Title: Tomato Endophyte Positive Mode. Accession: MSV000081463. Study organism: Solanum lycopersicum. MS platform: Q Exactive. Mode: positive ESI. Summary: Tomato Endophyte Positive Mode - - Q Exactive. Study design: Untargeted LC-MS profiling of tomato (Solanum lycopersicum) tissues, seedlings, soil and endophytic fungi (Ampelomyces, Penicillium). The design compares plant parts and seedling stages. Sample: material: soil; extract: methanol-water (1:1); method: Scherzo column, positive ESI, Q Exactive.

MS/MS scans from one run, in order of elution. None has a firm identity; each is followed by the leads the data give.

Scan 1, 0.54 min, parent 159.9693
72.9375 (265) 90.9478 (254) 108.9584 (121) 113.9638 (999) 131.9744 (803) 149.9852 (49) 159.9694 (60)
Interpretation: Reads as inorganic or metal-containing ion.

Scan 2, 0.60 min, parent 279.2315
81.0701 (999) [C6H9+] 93.0700 (120) [C7H9+] 95.0856 (823) [C7H11+] 107.0857 (85) [C8H11+] 109.1012 (553) [C8H13+] 123.1169 (340) [C9H15+] 137.1328 (115) [C10H17+] 149.0233 (156)
219.0574 (468) 279.2320 (456) [precursor]
Interpretation: Ion formula C18H31O2+; adduct and structure open. Class: Fatty Acyls.

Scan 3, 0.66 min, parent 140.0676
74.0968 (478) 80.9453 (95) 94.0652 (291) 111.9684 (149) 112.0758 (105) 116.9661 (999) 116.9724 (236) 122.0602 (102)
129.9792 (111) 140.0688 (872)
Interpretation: Reads as inorganic or metal-containing ion. A better scan would help confirm this.

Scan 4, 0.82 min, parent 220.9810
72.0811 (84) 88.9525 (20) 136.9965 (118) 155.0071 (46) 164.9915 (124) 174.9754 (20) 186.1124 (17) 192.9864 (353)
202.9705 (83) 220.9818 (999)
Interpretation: Reads as inorganic or metal-containing ion.

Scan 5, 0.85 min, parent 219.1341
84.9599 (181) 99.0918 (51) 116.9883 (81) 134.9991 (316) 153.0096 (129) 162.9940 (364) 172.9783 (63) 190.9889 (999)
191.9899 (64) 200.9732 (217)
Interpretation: Ion formula C9H19N2O4+; adduct and structure open. This ion alone may not settle the call.

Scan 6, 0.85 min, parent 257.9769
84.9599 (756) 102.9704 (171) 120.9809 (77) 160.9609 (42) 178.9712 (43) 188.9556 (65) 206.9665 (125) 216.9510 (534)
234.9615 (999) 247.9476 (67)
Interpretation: Reads as inorganic or metal-containing ion.

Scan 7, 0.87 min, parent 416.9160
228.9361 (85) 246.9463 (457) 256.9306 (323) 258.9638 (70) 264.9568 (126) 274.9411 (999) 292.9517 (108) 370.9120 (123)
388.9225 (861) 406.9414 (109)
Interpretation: Reads as inorganic or metal-containing ion.

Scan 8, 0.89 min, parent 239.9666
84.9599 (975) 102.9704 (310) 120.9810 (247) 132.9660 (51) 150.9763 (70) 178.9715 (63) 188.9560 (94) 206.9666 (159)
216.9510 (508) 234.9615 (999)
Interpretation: Reads as inorganic or metal-containing ion.

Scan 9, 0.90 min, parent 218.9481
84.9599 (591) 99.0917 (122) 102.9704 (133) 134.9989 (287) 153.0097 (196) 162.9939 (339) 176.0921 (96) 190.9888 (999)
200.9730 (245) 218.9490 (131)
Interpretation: Reads as inorganic or metal-containing ion. A better scan would help confirm this.

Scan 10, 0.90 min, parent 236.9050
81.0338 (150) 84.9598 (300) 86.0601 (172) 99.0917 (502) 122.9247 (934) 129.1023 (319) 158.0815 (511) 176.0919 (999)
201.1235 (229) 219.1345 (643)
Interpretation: Reads as inorganic or metal-containing ion. A better scan would help confirm this.

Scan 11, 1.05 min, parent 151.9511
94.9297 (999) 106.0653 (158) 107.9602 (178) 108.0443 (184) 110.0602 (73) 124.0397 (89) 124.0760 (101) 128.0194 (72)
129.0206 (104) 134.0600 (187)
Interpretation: Neutral losses: CO2 to 107.9602. Formula: undetermined. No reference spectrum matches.

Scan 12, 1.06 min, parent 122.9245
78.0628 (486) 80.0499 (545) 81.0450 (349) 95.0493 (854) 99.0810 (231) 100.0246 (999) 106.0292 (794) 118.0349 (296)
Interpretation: Formula: undetermined. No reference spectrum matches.

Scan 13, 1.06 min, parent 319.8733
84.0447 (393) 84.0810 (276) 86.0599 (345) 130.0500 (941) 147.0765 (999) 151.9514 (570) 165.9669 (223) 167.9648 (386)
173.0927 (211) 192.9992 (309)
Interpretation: By mass alone: 86.0599 C4H8NO+, 84.0810 C5H10N+, 84.0447 C4H6NO+. Commonly read as 84.0810 (lysine or pipecolate immonium), 84.0447 (glutamate or glutamine fragment), though other structures fit. Formula: undetermined. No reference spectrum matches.

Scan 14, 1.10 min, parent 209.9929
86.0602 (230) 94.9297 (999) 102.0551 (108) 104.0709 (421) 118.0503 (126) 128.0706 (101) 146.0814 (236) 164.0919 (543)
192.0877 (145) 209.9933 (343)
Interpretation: Formula: undetermined. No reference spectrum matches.

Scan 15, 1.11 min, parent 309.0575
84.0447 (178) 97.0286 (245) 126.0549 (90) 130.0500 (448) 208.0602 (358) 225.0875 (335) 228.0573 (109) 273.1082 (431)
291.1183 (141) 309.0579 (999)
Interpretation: By mass alone: 97.0286 C5H5O2+, 84.0447 C4H6NO+. Commonly read as 84.0447 (glutamate or glutamine fragment), though other structures fit. Formula: undetermined. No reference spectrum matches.

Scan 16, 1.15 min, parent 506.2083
75.0443 (244) [C3H7O2+] 85.0286 (692) [C4H5O2+] 90.0551 (407) 91.0390 (658) [C3H7O3+] 93.0547 (926) [C3H9O3+] 97.0285 (392) [C5H5O2+] 127.0391 (398) [C6H7O3+] 145.0497 (595) [C6H9O4+]
163.0603 (999) [C6H11O5+] 255.1075 (276) [C9H19O8+]
Interpretation: Tentative composition C18H36NO15+.

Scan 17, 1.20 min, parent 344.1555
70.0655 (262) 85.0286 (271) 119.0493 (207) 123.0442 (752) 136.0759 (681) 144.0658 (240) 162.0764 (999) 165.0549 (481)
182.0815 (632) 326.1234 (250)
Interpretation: By mass alone: 144.0658 C6H10NO3+, 136.0759 C8H10NO+, 123.0442 C7H7O2+, 85.0286 C4H5O2+, 70.0655 C4H8N+. Commonly read as 136.0759 (tyrosine immonium), 70.0655 (proline immonium), though other structures fit. Formula: undetermined. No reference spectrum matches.

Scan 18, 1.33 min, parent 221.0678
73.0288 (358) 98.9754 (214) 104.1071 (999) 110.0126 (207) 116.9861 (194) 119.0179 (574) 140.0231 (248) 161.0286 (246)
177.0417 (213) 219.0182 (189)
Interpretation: By mass alone: 104.1071 C5H14NO+, 73.0288 C3H5O2+. Commonly read as 104.1071 (choline), though other structures fit. Formula: undetermined. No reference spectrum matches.

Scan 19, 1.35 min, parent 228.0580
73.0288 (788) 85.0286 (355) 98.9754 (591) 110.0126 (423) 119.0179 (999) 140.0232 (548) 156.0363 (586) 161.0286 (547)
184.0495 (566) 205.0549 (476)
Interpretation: By mass alone: 73.0288 C3H5O2+. Formula: undetermined. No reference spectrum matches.

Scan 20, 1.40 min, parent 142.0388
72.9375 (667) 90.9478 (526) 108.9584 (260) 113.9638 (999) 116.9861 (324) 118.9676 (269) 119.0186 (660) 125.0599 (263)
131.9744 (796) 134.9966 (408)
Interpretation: Formula: undetermined. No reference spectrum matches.

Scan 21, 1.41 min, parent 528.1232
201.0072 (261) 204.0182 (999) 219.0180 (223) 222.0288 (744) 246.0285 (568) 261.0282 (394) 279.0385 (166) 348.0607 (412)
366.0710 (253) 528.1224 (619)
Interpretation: Neutral losses: C6H10O5 to 366.0710, C6H12O6 to 348.0607, C12H20O10 to 204.0182. Formula: undetermined. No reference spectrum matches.

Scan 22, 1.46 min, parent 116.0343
70.0655 (442) 74.0240 (999) [C2H4NO2+ (C2H2O lost)] 74.9379 (85) 92.9483 (71) 93.0368 (72)
Interpretation: [M+H-H2O]+ of C4H7NO4; best candidate, uncertain: Aspartic acid, NC(CC(=O)O)C(=O)O. This ion alone may not settle the call.

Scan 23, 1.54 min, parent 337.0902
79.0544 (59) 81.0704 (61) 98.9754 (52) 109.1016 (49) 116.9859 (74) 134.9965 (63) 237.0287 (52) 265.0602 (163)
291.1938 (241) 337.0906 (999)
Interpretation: Tentative composition C14H18NaO8+. This ion alone may not settle the call.

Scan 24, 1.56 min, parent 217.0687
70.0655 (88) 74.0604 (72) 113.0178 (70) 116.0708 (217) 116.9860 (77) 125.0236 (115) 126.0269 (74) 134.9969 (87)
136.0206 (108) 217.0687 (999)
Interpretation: By mass alone: 74.0604 C3H8NO+, 70.0655 C4H8N+. Commonly read as 70.0655 (proline immonium), though other structures fit. Formula: undetermined. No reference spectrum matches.

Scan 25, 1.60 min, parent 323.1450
88.0395 (267) [C3H6NO2+] 114.0551 (212) [C5H8NO2+] 142.0865 (194) [C7H12NO2+] 158.0815 (195) [C7H12NO3+] 186.0763 (999) [C8H12NO4+] 204.0870 (215) [C8H14NO5+] 211.1080 (782) [C10H15N2O3+] 269.1133 (728) [C12H17N2O5+ (3 H2O lost)]
305.1342 (257) [C12H21N2O7+ (H2O lost)] 323.1456 (164) [precursor]
Interpretation: [M+H]+ of C12H22N2O8; best candidate, uncertain: avenic acid A, O=C(O)C(O)CCNC(CCNC(CCO)C(=O)O)C(=O)O. Class: Carboxylic acids and derivatives.
Ranked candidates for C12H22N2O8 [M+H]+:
avenic acid A, O=C(O)C(O)CCNC(CCNC(CCO)C(=O)O)C(=O)O: 51%
CC(O)C(NCCC(NCCC(O)C(=O)O)C(=O)O)C(=O)O: 10%
other: 39%

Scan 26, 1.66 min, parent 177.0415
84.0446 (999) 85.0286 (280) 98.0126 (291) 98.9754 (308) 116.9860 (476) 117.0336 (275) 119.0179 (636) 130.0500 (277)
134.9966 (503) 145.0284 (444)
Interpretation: By mass alone: 85.0286 C4H5O2+, 84.0446 C4H6NO+. Commonly read as 84.0446 (glutamate or glutamine fragment), though other structures fit. Formula: undetermined. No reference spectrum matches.

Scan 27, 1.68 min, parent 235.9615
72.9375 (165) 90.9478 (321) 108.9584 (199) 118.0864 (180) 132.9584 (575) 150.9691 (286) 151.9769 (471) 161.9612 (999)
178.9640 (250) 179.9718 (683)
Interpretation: Reads as inorganic or metal-containing ion.

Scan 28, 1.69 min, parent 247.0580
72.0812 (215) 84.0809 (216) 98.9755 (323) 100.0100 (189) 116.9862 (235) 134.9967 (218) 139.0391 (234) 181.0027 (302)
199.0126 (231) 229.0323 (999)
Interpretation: By mass alone: 139.0391 C7H7O3+, 84.0809 C5H10N+, 72.0812 C4H10N+. Commonly read as 84.0809 (lysine or pipecolate immonium), though other structures fit. Formula: undetermined. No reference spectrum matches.

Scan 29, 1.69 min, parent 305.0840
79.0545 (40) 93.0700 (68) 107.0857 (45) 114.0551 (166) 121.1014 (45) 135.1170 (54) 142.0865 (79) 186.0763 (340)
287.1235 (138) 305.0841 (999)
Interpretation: Ion formula C10H18NaO9+; adduct and structure open. A better scan would help confirm this.

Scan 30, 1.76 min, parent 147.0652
83.0493 (624) [C5H7O+ (CH2O2 + H2O lost)] 84.0446 (290) 85.0286 (375) [C4H5O2+ (C2H6O2 lost)] 87.0078 (274) [C3H3O3+ (C3H8O lost)] 91.0543 (524) 99.0442 (67) [C5H7O2+ (CH4O2 lost)] 111.0442 (884) [C6H7O2+ (2 H2O lost)] 119.0493 (999)
129.0544 (107) [C6H9O3+ (H2O lost)] 130.0499 (138)
Interpretation: Ion formula C6H11O4+; adduct and structure open.

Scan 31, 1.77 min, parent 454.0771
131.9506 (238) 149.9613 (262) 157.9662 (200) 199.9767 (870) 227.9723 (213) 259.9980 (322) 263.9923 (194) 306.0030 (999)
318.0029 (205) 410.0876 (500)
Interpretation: Neutral losses: CO2 to 410.0876. Formula: undetermined. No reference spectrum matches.

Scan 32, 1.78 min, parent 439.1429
231.0843 (999) [C8H16NaO6+] 265.0598 (64) 277.0893 (153) [C9H18NaO8+] 421.1006 (51) 439.1434 (499) [precursor]
Interpretation: Ion C15H28NaO13+, likely [M+Na]+ of C15H28O13; structure open. A better scan would help confirm this.

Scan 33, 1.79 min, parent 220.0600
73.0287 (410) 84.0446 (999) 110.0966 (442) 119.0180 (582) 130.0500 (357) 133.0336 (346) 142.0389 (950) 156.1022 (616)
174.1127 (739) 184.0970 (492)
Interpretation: By mass alone: 130.0500 C5H8NO3+, 84.0446 C4H6NO+, 73.0287 C3H5O2+. Commonly read as 84.0446 (glutamate or glutamine fragment), though other structures fit. Formula: undetermined. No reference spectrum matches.

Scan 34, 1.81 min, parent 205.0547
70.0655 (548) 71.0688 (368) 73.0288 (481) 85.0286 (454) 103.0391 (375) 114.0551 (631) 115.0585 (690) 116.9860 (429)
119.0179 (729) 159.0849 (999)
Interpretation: By mass alone: 103.0391 C4H7O3+, 85.0286 C4H5O2+, 73.0288 C3H5O2+. Formula: undetermined. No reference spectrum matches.
